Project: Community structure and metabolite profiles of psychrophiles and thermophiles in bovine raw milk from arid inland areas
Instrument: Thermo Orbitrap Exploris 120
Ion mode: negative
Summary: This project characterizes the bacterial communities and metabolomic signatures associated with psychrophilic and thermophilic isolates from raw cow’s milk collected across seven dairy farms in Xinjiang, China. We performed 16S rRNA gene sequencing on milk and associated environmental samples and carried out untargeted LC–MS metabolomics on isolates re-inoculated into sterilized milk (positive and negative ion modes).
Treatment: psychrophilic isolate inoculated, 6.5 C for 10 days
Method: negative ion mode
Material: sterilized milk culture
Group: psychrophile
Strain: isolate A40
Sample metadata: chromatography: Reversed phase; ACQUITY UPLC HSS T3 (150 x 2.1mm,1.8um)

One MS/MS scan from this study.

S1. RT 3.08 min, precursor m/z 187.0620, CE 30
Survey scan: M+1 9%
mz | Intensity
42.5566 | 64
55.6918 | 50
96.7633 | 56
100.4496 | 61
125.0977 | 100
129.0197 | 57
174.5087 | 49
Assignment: Best ion formula, uncertain: C8H11O5-. Some main peaks are unassigned, so the spectrum may be mixed.
